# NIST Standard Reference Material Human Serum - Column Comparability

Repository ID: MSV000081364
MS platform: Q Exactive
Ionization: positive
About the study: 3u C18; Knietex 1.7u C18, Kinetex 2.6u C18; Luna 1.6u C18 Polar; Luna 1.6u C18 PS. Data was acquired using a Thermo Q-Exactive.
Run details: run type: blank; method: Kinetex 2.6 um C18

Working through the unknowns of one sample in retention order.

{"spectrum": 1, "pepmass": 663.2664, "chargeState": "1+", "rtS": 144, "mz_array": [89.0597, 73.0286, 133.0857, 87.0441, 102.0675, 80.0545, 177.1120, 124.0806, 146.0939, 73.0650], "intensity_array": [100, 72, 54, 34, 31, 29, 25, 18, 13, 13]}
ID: No confident match or formula.

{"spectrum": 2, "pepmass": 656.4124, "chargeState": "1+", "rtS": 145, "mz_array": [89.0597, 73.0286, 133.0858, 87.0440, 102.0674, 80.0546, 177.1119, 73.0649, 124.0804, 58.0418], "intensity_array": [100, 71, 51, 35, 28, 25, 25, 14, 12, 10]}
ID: No annotation.

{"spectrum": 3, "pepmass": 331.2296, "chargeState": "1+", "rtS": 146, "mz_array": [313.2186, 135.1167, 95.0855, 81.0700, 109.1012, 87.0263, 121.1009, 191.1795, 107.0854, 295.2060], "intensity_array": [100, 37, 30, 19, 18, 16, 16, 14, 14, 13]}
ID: Mass differences fit H2O to 313.2186. C18H35O3S+; most likely C18H34O3S as [M+H]+. No structure assigned. (p = 0.78).
Candidates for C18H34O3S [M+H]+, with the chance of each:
- O=C(O)CCCCCCCC1CCC(CCCCCCO)S1 (in silico), p=7%
- 8-[3-[(2R)-2-hydroxyoctyl]thiiran-2-yl]octanoic acid, CCCCCCC(O)CC1SC1CCCCCCCC(=O)O, p=4%
- something else, p=89%

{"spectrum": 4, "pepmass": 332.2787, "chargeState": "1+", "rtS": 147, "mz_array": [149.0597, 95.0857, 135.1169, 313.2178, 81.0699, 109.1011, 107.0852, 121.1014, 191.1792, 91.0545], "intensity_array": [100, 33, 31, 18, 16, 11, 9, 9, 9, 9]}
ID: Ion formula probably C18H38NO4+.

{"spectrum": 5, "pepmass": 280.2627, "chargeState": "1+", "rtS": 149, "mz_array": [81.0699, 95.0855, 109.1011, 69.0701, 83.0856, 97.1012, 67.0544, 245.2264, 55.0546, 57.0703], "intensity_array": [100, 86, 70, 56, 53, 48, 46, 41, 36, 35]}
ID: Mass differences fit H2O + NH3 to 245.2264. A weak lead: FA 18:2 amide, C18H33NO, [M+H]+. (p = 0.66)

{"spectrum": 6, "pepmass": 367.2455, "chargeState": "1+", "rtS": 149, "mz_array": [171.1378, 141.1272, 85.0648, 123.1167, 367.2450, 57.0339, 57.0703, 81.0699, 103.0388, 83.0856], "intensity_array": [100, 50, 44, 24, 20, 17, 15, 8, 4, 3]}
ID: Formula candidates: C21H35O5+ 0.35; C19H36NaO5+ 0.10.

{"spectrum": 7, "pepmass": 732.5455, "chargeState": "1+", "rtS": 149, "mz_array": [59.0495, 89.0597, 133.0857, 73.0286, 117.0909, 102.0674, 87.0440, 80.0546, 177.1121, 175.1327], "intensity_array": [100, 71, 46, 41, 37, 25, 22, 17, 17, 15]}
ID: Ion formula probably C36H78NO13+. (p = 0.60).
Candidates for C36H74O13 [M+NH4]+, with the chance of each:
- PPG (12), CC(O)COC(C)COC(C)COC(C)COC(C)COC(C)COC(C)COC(C)COC(C)COC(C)COC(C)COC(C)CO, p=31%
- CCCCCCCCCCCCOCCOCCOCCOCCOCCOCCOCCOCCOCCOCCOCCOCCO, p=3%
- something else, p=66%

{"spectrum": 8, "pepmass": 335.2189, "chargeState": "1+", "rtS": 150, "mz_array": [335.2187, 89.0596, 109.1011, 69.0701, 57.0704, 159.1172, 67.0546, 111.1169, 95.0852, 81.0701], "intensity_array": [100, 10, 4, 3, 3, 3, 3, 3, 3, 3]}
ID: Ion formula probably C18H32NaO4+. (p = 0.73)

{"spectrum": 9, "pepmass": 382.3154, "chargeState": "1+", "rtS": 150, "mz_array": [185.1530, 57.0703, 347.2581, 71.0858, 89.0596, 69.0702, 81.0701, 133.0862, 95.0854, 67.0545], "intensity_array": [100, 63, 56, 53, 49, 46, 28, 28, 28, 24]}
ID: No annotation.

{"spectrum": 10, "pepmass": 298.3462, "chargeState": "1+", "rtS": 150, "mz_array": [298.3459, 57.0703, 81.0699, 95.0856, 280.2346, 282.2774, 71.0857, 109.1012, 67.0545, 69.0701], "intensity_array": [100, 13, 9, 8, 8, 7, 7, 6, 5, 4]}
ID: Ion formula probably C20H44N+. This scan alone may not settle the call.

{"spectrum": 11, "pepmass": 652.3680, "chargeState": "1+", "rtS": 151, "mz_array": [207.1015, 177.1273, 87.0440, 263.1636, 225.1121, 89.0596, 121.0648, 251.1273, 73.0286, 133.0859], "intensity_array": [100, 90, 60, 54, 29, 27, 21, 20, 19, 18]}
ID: C34H54NO11+; most likely C34H50O11 as [M+NH4]+. No structure assigned. (p = 0.77)

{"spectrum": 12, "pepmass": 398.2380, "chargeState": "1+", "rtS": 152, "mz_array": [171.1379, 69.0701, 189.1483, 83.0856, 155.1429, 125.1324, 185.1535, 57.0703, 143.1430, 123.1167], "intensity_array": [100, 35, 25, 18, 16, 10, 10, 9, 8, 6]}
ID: Formula candidates: C17H36NO9+ 0.48.

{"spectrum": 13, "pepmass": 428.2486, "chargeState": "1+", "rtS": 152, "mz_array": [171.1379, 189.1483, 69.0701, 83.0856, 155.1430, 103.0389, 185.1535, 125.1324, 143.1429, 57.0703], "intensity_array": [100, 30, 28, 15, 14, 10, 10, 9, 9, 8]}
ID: Formula candidates: C18H38NO10+ 0.51. Top candidate: [M+NH4]+ of C18H34O10.

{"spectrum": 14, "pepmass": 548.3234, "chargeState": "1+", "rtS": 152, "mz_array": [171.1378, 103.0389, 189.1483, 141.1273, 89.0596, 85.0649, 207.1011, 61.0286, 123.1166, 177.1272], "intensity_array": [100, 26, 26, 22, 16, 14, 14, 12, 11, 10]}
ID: Formula candidates: C30H46NO8+ 0.25.

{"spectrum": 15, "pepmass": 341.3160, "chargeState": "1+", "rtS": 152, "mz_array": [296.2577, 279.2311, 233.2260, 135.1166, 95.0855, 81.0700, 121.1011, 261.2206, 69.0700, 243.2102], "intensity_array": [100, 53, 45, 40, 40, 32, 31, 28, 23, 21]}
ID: Mass differences fit C2H7N to 296.2577. Formula candidates: C20H41N2O2+ 0.41.

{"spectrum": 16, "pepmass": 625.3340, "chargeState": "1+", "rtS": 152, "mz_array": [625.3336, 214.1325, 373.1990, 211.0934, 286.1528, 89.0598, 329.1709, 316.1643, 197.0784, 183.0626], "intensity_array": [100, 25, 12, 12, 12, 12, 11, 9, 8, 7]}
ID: C34H50NaO9+; most likely C34H50O9 as [M+Na]+. No structure assigned. Likely class: Benzene and substituted derivatives. (p = 0.84)

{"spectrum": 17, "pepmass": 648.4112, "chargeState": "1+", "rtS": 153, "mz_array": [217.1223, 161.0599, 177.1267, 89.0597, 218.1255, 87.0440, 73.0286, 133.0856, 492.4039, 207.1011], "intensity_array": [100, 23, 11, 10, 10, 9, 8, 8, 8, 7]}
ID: No confident match or formula.

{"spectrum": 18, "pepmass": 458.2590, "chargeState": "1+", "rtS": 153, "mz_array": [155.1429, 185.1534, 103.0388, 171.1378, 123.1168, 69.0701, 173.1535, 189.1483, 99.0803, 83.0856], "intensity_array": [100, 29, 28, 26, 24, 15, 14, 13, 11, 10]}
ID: Formula candidates: C19H40NO11+ 0.58. Top candidate: [M+NH4]+ of C19H36O11.

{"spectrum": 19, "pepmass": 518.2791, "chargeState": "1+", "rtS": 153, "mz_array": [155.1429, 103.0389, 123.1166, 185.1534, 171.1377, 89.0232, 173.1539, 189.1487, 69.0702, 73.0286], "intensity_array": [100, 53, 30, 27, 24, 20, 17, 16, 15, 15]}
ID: Formula candidates: C21H44NO13+ 0.18; C25H44NO8S+ 0.14.

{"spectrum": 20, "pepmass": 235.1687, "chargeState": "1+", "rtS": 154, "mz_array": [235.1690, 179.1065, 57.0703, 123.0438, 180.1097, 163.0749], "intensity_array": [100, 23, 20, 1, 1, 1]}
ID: Mass differences fit C4H8 to 179.1065. Tentatively 3,5-Ditert-butyl-4-hydroxybenzaldehyde, CC(C)(C)c1cc(C=O)cc(C(C)(C)C)c1O or a related isomer (C15H22O2, [M+H]+). (p = 0.59).
Candidates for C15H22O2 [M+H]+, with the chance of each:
- 3,5-Ditert-butyl-4-hydroxybenzaldehyde, CC(C)(C)c1cc(C=O)cc(C(C)(C)C)c1O, p=44%
- 3,5-Di-tert-butylsalicylaldehyde, CC(C)(C)c1cc(C=O)c(O)c(C(C)(C)C)c1, p=6%
- something else, p=50%

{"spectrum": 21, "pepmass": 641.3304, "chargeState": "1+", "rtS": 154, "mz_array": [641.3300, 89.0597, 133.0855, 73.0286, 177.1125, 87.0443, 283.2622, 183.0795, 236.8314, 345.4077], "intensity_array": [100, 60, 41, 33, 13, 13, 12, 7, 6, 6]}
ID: Formula candidates: C36H49O10+ 0.52; C34H50NaO10+ 0.10. Top candidate: [M+H]+ of C36H48O10.

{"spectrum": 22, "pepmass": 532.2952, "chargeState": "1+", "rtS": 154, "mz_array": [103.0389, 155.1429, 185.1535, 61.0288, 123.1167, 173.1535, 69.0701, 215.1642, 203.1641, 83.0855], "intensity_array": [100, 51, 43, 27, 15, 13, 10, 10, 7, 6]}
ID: Ion formula probably C30H43O8+. The selected precursor is its M+1 isotope peak. (p = 0.56)

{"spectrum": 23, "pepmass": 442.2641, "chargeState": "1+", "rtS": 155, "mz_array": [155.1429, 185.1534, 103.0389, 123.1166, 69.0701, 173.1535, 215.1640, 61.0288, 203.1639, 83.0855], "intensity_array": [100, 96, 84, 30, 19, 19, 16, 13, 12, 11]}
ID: C19H40NO10+; most likely C19H36O10 as [M+NH4]+. No structure assigned. (p = 0.86)

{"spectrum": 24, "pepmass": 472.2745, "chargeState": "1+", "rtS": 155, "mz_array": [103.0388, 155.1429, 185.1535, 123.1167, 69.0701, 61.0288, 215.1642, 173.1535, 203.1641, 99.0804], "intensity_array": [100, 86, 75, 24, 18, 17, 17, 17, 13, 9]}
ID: C20H42NO11+; most likely C20H38O11 as [M+NH4]+. No structure assigned. (p = 0.86)

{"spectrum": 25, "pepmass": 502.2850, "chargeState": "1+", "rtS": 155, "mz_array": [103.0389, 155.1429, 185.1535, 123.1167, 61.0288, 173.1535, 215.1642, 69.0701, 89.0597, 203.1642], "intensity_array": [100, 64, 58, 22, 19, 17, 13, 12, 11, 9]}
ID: C21H44NO12+; most likely C21H40O12 as [M+NH4]+. No structure assigned. (p = 0.87)

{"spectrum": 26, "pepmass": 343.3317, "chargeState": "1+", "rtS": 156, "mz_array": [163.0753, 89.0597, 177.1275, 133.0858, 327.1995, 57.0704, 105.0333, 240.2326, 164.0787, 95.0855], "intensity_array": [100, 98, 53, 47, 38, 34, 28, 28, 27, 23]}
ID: Ion formula probably C20H43N2O2+.

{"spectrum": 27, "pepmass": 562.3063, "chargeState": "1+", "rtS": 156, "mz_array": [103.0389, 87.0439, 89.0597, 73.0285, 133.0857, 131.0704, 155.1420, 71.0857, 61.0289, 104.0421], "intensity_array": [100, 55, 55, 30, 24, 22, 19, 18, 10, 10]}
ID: Formula candidates: C23H48NO14+ 0.35.

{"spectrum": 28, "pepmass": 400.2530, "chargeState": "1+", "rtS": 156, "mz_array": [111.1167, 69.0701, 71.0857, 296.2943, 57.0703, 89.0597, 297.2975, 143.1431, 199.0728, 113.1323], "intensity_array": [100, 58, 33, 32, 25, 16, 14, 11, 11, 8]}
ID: Ion formula probably C17H38NO9+. Another ion of the same compound would help confirm this. (p = 0.78)

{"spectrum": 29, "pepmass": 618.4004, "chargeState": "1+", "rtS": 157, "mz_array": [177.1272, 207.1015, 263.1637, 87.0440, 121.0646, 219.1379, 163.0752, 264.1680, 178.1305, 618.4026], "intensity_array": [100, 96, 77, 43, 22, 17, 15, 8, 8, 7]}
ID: Tentatively Cc1cc(CCC(=O)OCCOCCCOCCOC(=O)CCc2cc(C)c(O)c(C(C)(C)C)c2)cc(C(C)(C)C)c1O or a related isomer (C35H52O8, [M+NH4]+). Likely class: Benzene and substituted derivatives. (p = 0.52).
Candidates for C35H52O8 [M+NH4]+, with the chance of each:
- Cc1cc(CCC(=O)OCCOCCCOCCOC(=O)CCc2cc(C)c(O)c(C(C)(C)C)c2)cc(C(C)(C)C)c1O, p=23%
- CCC(C)(C)c1cc(CCC(=O)OCCOCCOCCOC(=O)CCc2cc(C)c(O)c(C(C)(C)C)c2)cc(C)c1O (in silico), p=7%
- Cc1cc(CCC(=O)OCCOCC(C)OCCOC(=O)CCc2cc(C)c(O)c(C(C)(C)C)c2)cc(C(C)(C)C)c1O, p=4%
- something else, p=66%

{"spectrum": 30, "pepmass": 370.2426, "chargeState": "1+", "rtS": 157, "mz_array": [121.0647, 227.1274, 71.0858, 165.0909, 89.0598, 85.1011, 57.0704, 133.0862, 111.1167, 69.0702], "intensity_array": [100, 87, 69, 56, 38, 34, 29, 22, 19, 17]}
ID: Ion formula probably C16H36NO8+. Another ion of the same compound would help confirm this. (p = 0.84)

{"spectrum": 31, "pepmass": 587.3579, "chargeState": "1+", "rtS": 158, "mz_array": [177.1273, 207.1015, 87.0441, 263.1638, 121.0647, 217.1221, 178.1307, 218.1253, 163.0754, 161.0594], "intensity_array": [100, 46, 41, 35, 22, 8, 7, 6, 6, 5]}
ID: C34H51O8+; most likely C34H50O8 as [M+H]+. No structure assigned. Likely class: Benzene and substituted derivatives. (p = 0.96).
Candidates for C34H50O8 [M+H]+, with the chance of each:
- Cc1cc(CCC(=O)OCCOCCOCCOC(=O)CCc2cc(C)c(O)c(C(C)(C)C)c2)cc(C(C)(C)C)c1O, p=30%
- something else, p=70%

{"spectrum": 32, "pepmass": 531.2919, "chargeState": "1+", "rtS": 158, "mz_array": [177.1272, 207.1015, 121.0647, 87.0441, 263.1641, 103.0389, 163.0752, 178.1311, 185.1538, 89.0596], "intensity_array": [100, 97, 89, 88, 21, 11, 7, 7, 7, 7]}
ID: Tentatively Cc1cc(CCC(=O)OCCOCCOCCOC(=O)CCc2cc(C)c(O)c(C(C)(C)C)c2)ccc1O or a related isomer (C30H42O8, [M+H]+). Likely class: Benzene and substituted derivatives. (p = 0.52).
Candidates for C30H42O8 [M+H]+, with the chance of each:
- Cc1cc(CCC(=O)OCCOCCOCCOC(=O)CCc2cc(C)c(O)c(C(C)(C)C)c2)ccc1O, p=41%
- something else, p=59%

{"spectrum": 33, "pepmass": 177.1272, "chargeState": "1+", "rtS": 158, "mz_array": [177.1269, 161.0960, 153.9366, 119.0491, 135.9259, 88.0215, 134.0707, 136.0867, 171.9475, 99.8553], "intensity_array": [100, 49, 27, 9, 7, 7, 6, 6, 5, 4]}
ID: Ion formula probably C12H17O+. This spectrum alone may not be enough to confirm it.

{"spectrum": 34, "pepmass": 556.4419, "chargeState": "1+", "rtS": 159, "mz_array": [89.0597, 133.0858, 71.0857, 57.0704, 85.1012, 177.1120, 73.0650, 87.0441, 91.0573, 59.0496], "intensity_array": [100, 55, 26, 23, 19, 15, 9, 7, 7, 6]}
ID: [M+NH4]+ of C28H58O9; probably Octaethylene glycol monododecyl ether, CCCCCCCCCCCCOCCOCCOCCOCCOCCOCCOCCOCCO or a near isomer. Likely class: Organooxygen compounds. (p = 0.73).
Candidates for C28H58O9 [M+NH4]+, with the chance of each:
- Octaethylene glycol monododecyl ether, CCCCCCCCCCCCOCCOCCOCCOCCOCCOCCOCCOCCO, p=73%
- something else, p=27%
